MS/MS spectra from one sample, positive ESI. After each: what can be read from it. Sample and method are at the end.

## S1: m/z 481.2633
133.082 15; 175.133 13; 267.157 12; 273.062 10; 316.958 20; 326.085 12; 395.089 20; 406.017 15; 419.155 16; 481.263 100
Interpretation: Ion formula C20H42NaO11+; adduct and structure open. This ion alone may not settle the call. RT 2.7 min.

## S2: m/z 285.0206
92.051 4; 108.045 23 = C6H6NO+; 121.016 4; 131.030 4; 156.012 77 = C6H6NO2S+ (piece *S(=O)(=O)c1ccc(N)cc1); 157.017 7; 158.008 4; 269.111 4; 283.161 4; 285.021 100 = C10H10ClN4O2S+ precursor
Interpretation: [M+H]+ of C10H9ClN4O2S, probably Sulfachloropyridazine, Nc1ccc(S(=O)(=O)Nc2ccc(Cl)nn2)cc1. RT 2.8 min.
Possible structures for C10H9ClN4O2S [M+H]+ (probability): Sulfachloropyridazine, Nc1ccc(S(=O)(=O)Nc2ccc(Cl)nn2)cc1 (0.88) | Sulfaclozine, Nc1ccc(S(=O)(=O)Nc2cncc(Cl)n2)cc1 (0.04) | other (0.08)

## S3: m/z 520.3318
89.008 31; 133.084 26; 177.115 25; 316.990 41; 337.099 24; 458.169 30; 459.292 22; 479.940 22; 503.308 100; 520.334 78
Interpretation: Tentative composition C22H50NO12+. This scan alone may not settle the call. RT 2.8 min.

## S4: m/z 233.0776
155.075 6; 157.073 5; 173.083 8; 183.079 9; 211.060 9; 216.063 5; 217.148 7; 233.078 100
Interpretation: Ion formula C11H14NaO4+; adduct and structure open. This ion alone may not settle the call. RT 3.1 min.

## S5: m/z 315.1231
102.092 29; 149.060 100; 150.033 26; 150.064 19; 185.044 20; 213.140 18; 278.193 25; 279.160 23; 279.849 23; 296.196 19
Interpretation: Tentatively Diethylene glycol dibenzoate, O=C(OCCOCCOC(=O)c1ccccc1)c1ccccc1 (C18H18O5, [M+H]+). RT 3.1 min.

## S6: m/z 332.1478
149.061 100 = C9H9O2+; 150.067 40; 210.064 20; 224.087 18; 233.086 23; 263.068 16; 267.105 22; 273.190 17; 312.936 17; 320.991 19
Interpretation: Ion formula C18H22NO5+; adduct and structure open. This scan alone may not settle the call. RT 3.2 min.

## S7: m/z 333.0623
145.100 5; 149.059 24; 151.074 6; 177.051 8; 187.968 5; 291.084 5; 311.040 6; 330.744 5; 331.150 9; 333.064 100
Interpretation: Tentative composition C12H14N4NaO4S+. This ion alone may not settle the call. RT 3.4 min.

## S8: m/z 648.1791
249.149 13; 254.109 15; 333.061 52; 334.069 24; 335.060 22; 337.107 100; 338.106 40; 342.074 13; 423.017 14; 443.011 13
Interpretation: Candidate ion formulas, none certain: C26H34NO18+ (score 0.08, explains 88%). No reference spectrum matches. RT 3.4 min.

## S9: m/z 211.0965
90.979 24; 105.035 35 = C7H5O+; 114.058 20; 135.121 20; 148.937 25; 149.058 100 = C9H9O2+; 150.062 24; 193.130 18; 199.099 27; 211.096 36 = C11H15O4+ precursor
Interpretation: C11H15O4+; most likely C11H14O4 as [M+H]+. No structure assigned. RT 3.5 min.
Possible structures for C11H14O4 [M+H]+ (probability): 2-(2-Hydroxyethoxy)ethyl benzoate, O=C(OCCOCCO)c1ccccc1 (0.40) | other (0.60)

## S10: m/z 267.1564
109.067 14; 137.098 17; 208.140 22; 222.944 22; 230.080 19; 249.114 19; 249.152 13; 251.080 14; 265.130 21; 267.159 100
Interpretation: Tentative composition C15H23O4+. This scan alone may not settle the call. RT 3.5 min.

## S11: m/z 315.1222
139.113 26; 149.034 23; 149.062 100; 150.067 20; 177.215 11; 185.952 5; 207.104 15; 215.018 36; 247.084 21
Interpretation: Tentative composition C18H19O5+. This scan alone may not settle the call. Some main peaks are unassigned, so the spectrum may be mixed. RT 3.7 min.

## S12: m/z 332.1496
105.034 23 = C7H5O+; 149.060 100 = C9H9O2+; 163.112 16 = C11H15O+; 192.889 16; 264.089 24 = C13H14NO5+; 277.100 15; 296.157 17; 313.174 15; 315.894 14; 316.078 16
Interpretation: Tentative composition C18H22NO5+. RT 3.8 min.
Possible structures for C18H18O5 [M+NH4]+ (probability): Diethylene glycol dibenzoate, O=C(OCCOCCOC(=O)c1ccccc1)c1ccccc1 (0.30) | other (0.70)

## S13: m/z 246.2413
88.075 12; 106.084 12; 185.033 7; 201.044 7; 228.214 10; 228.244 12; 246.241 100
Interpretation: Tentative composition C14H32NO2+. RT 4.0 min.

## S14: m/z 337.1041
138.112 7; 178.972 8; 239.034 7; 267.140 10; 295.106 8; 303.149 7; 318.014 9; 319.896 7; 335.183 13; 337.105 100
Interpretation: Tentative composition C18H18NaO5+. This ion alone may not settle the call. RT 4.1 min.

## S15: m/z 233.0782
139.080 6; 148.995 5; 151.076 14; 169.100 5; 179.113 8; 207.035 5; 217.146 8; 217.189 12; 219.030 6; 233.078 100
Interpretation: Tentative composition C11H14NaO4+. RT 4.2 min.

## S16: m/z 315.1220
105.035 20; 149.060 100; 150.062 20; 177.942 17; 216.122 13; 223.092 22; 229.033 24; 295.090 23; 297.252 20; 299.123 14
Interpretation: [M+H]+ of C18H18O5, probably Diethylene glycol dibenzoate, O=C(OCCOCCOC(=O)c1ccccc1)c1ccccc1. Some main peaks are unassigned, so the spectrum may be mixed. RT 4.3 min.

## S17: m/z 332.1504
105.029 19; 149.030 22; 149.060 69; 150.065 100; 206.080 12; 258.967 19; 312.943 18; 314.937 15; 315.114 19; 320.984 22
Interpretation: Ion formula C18H22NO5+; adduct and structure open. This scan alone may not settle the call. Some main peaks are unassigned, so the spectrum may be mixed. RT 4.4 min.

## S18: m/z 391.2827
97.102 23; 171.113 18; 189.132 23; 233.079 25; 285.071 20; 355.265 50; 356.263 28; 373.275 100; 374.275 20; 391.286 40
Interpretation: Ion formula C24H39O4+; adduct and structure open. Some main peaks are unassigned, so the spectrum may be mixed. RT 4.4 min.

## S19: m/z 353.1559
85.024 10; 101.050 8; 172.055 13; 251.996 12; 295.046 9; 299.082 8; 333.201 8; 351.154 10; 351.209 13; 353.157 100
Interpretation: Tentative composition C16H26NaO7+. This ion alone may not settle the call. RT 4.6 min.

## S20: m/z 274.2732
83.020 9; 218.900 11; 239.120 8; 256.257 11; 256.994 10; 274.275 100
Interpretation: Tentative composition C16H36NO2+. This scan alone may not settle the call. RT 4.7 min.

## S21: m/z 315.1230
149.060 100 = C9H9O2+; 185.041 12 = C6H10NaO5+; 210.829 12; 226.903 11; 271.054 13; 273.176 23; 273.881 14; 299.084 16
Interpretation: Tentative composition C16H20NaO5+. This scan alone may not settle the call. RT 4.8 min.
Possible structures for C16H20O5 [M+Na]+ (probability): 2-[2-(2-prop-2-ynoxyethoxy)ethoxy]ethyl benzoate, C#CCOCCOCCOCCOC(=O)c1ccccc1 (0.27) | other (0.73)

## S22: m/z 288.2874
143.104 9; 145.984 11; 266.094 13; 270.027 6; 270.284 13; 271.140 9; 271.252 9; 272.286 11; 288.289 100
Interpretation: Tentative composition C17H38NO2+. This scan alone may not settle the call. RT 4.9 min.

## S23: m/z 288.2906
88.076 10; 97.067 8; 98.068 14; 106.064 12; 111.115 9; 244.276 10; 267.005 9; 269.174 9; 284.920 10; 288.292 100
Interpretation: Tentative composition C17H38NO2+. This scan alone may not settle the call. RT 5.0 min.

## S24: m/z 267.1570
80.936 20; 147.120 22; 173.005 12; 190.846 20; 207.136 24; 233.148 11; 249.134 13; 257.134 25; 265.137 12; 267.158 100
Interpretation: Tentative composition C15H23O4+. This scan alone may not settle the call. RT 5.0 min.

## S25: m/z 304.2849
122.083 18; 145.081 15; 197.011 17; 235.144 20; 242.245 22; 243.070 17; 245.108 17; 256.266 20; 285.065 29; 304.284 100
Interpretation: Tentative composition C17H38NO3+. This scan alone may not settle the call. Some main peaks are unassigned, so the spectrum may be mixed. RT 5.0 min.

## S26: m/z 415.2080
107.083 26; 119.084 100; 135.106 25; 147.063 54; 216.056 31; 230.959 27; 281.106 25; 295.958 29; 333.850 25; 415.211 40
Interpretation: Ion formula C24H31O6+; adduct and structure open. This scan alone may not settle the call. RT 5.2 min.

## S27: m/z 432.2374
102.046 22; 119.086 100 = C9H11+; 135.054 19; 135.080 20 = C9H11O+; 145.095 23; 223.092 20; 233.086 32; 237.077 19 = C12H13O5+; 415.210 35 = C24H31O6+; 416.207 24 = C23H30NO6+
Interpretation: Ion formula C24H34NO6+; adduct and structure open. This scan alone may not settle the call. RT 5.2 min.

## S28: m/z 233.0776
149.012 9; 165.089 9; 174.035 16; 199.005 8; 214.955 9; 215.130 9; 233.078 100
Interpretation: Ion formula C11H14NaO4+; adduct and structure open. This ion alone may not settle the call. RT 5.3 min.

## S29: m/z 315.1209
105.035 10 = C7H5O+ benzoyl; 141.088 11; 149.060 100 = C9H9O2+ (piece *CCOC(=O)c1ccccc1); 150.065 30; 184.107 9; 190.037 12; 279.260 12; 298.885 12; 303.093 12; 305.198 12
Interpretation: [M+H]+ of C18H18O5, probably Diethylene glycol dibenzoate, O=C(OCCOCCOC(=O)c1ccccc1)c1ccccc1. This scan alone may not settle the call. RT 5.4 min.
Possible structures for C18H18O5 [M+H]+ (probability): Diethylene glycol dibenzoate, O=C(OCCOCCOC(=O)c1ccccc1)c1ccccc1 (0.83) | other (0.17)

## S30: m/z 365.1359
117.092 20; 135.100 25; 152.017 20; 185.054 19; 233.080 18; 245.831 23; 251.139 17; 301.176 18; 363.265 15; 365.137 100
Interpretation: Tentative composition C20H22NaO5+. This ion alone may not settle the call. RT 5.5 min.

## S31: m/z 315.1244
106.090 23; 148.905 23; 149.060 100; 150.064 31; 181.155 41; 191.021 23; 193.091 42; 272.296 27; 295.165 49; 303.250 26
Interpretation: Tentative composition C18H19O5+. This scan alone may not settle the call. Some main peaks are unassigned, so the spectrum may be mixed. RT 5.5 min.

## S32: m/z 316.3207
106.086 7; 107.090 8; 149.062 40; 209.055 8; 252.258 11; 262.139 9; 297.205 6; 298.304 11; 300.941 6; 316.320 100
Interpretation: Tentative composition C19H42NO2+. This scan alone may not settle the call. RT 5.5 min.

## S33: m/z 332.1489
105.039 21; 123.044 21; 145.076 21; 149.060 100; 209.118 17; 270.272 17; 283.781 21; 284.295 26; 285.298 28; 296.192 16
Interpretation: Tentative composition C18H22NO5+. RT 5.6 min.

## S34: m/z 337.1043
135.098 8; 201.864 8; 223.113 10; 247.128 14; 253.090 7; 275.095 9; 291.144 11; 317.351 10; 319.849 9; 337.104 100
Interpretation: Tentative composition C18H18NaO5+. This ion alone may not settle the call. RT 5.8 min.

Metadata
Study organism: Homo sapiens
MS platform: maXis
Study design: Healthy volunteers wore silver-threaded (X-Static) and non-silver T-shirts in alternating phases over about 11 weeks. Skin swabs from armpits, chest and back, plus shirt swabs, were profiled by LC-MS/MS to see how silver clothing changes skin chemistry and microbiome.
Sample: material: shirt swab; time: Week 11; method: reverse phase C18, positive ESI, Maxis Impact II
Title: Lululemon clothes study
Keywords: clothes, beauty
